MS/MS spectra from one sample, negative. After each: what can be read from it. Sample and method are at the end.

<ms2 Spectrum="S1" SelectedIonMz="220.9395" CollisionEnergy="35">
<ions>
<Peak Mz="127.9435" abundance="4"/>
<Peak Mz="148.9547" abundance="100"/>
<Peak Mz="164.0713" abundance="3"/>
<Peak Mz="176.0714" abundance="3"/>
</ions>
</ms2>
Reads as inorganic or metal-containing ion.

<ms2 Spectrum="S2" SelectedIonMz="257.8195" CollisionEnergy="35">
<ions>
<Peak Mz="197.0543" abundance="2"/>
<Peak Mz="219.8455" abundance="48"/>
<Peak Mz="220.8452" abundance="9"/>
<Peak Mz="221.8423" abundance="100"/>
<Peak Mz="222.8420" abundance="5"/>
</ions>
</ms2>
Reads as inorganic or metal-containing ion.

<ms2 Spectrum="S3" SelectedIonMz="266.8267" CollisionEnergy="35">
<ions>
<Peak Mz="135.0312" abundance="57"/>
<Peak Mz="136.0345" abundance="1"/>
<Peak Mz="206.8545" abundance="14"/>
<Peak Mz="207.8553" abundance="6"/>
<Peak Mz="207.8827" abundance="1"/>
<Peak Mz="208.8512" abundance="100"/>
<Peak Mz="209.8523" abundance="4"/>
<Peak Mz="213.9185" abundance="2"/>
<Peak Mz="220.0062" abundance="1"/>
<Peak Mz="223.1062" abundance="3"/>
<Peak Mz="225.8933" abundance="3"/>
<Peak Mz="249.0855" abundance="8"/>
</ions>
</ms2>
Reads as inorganic or metal-containing ion.

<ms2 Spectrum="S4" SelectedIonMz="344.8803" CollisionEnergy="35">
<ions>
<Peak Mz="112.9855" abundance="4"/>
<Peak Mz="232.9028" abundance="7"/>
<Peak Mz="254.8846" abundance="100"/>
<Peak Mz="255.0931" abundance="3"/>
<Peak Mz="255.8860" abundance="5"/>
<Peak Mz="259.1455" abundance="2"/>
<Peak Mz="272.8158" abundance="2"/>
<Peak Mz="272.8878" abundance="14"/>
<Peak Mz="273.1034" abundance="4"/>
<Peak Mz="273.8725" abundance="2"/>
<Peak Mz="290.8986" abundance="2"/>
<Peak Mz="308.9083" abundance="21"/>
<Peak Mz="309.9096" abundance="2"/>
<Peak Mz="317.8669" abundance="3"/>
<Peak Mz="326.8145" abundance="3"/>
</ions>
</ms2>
Reads as inorganic or metal-containing ion.

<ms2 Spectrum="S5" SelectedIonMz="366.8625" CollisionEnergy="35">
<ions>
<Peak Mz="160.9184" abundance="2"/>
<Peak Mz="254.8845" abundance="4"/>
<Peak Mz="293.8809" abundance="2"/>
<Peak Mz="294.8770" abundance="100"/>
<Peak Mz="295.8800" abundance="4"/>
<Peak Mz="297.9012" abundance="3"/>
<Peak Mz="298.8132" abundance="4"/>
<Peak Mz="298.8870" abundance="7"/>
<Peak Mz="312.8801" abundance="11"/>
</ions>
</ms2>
Reads as inorganic or metal-containing ion.

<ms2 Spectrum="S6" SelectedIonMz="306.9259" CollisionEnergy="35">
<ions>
<Peak Mz="144.9455" abundance="7"/>
<Peak Mz="172.9403" abundance="1"/>
<Peak Mz="215.9598" abundance="4"/>
<Peak Mz="216.9301" abundance="100" ion="C7H3BrFO2- (loss of C2H2O4)"/>
<Peak Mz="216.9666" abundance="2"/>
<Peak Mz="217.9337" abundance="3"/>
<Peak Mz="220.0064" abundance="17"/>
<Peak Mz="236.0013" abundance="7"/>
<Peak Mz="238.9121" abundance="6"/>
<Peak Mz="238.9316" abundance="2"/>
<Peak Mz="263.0249" abundance="6"/>
<Peak Mz="263.8662" abundance="2"/>
</ions>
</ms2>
Best ion formula, uncertain: C9H5BrFO6-.
Possible structures for C8H4BrFO4 [M+HCOO]- (probability): 2-bromo-5-fluoroterephthalic acid, O=C(O)c1cc(Br)c(C(=O)O)cc1F 13% | none of these 87%

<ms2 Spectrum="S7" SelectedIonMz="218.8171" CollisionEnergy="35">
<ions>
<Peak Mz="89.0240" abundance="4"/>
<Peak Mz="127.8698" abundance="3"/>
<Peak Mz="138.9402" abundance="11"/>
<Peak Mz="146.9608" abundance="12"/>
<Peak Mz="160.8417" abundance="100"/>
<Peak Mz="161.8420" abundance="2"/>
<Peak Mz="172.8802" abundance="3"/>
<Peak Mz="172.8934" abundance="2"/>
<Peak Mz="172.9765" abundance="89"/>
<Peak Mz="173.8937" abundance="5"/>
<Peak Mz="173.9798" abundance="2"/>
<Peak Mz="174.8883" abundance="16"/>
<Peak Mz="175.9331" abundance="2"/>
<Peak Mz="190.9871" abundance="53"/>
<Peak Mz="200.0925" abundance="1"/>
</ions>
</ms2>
Reads as inorganic or metal-containing ion.

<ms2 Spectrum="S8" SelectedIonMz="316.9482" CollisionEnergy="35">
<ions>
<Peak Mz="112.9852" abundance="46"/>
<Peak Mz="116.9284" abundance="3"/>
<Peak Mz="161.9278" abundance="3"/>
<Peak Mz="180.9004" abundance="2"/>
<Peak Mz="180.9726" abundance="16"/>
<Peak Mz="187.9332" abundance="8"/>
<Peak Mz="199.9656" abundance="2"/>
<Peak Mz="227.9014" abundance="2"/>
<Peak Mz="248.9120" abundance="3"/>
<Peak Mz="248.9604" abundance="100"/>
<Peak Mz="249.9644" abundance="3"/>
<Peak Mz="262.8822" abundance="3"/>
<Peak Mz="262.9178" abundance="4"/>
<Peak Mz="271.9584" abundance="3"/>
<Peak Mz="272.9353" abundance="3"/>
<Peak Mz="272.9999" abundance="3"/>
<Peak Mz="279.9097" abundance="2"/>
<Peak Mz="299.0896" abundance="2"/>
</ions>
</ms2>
Reads as inorganic or metal-containing ion.
